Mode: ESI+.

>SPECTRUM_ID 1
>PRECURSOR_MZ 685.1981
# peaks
ion 622.028: 93, ion 182.052: 55, ion 181.050: 743 C9H9O4+, ion 164.042: 127,
ion 163.038: 1000 C9H7O3+, ion 145.049: 56 C6H9O4+
$$$$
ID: [2M+H]+ of C15H18O9; a weak lead is Caffeic acid hexoside, O=C(C=Cc1ccc(O)c(O)c1)OC1OC(CO)C(O)C(O)C1O or something close to it. Class: Cinnamic acids and derivatives. Another ion of the same compound would help confirm this. (p = 0.53). Eluted at 102 s.

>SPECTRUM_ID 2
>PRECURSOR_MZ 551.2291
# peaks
ion 288.113: 161, ion 287.111: 1000 C11H20NaO7+, ion 186.046: 22, ion 185.041: 160,
ion 163.040: 22, ion 125.056: 23
$$$$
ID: Best ion formula, uncertain: C22H40NaO14+. (p = 0.70). Eluted at 103 s.

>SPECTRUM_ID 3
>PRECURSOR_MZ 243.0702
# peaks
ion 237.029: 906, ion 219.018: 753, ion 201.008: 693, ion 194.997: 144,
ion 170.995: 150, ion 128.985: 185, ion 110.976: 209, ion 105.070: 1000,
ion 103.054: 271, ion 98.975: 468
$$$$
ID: Small ions: 105.070 C8H9+, 103.054 C8H7+. Eluted at 184 s.

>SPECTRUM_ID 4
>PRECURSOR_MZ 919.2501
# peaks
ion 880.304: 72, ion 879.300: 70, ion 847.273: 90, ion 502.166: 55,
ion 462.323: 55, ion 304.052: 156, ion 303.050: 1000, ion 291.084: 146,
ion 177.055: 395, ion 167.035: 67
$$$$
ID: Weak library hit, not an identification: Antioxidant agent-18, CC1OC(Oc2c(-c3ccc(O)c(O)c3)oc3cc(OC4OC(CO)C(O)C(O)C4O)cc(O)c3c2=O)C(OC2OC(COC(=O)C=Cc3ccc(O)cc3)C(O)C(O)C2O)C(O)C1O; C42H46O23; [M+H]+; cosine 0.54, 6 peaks. Eluted at 249 s.

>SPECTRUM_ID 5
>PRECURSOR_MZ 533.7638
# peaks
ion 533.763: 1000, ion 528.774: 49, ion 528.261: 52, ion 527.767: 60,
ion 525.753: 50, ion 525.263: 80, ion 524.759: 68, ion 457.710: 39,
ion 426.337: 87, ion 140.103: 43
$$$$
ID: No annotation. Eluted at 256 s.

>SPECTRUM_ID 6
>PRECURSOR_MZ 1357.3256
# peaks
ion 1354.633: 126, ion 1353.625: 186, ion 499.125: 123 C25H23O11+, ion 419.352: 151,
ion 417.340: 91, ion 325.112: 138 C12H21O10+, ion 295.101: 106, ion 164.040: 149,
ion 163.039: 1000 C9H7O3+, ion 127.039: 88 C6H7O3+
$$$$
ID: [2M+H]+ of C34H30O15; probably 3,4,5-tricaffeoylquinic acid, O=C(C=Cc1ccc(O)c(O)c1)OC1CC(O)(C(=O)O)CC(OC(=O)C=Cc2ccc(O)c(O)c2)C1OC(=O)C=Cc1ccc(O)c(O)c1 or a near isomer. Another ion of the same compound would help confirm this. (p = 0.83). Eluted at 277 s.

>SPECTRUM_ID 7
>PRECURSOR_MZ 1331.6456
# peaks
ion 579.389: 331, ion 418.340: 260, ion 417.338: 1000 C27H45O3+, ion 415.322: 258 C27H43O3+,
ion 401.341: 252 C27H45O2+, ion 397.310: 174 C27H41O2+, ion 383.330: 498 C27H43O+, ion 325.114: 203 C12H21O10+,
ion 163.061: 292 C6H11O5+, ion 145.049: 184 C6H9O4+
$$$$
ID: C61H103O31+; most likely C61H102O31 as [M+H]+. No structure assigned. (p = 0.75). Eluted at 278 s.

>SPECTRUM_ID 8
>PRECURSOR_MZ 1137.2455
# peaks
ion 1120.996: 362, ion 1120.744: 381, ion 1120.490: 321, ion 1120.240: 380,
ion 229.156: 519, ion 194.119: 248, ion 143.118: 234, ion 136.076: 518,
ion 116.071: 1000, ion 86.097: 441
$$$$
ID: Small ions: 143.118 C7H15N2O+, 136.076 C8H10NO+, 116.071 C5H10NO2+. Possible markers: 136.076 (tyrosine immonium). Eluted at 306 s.

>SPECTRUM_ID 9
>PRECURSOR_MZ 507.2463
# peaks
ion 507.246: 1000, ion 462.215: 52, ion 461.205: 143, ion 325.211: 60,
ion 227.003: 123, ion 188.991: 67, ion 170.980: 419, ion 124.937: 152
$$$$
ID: Ranked ion formulas (unconfirmed): C25H39N4O3S2+ (score 0.16, explains 100%). Mass differences fit C2H6O to 461.205. Eluted at 444 s.

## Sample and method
Source given for the study: food metagenome
MS platform: maXis
Material: food and beverage
Extract: ethanol
Method: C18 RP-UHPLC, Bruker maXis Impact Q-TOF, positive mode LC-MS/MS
Title: Global Foodomics dataset 3500
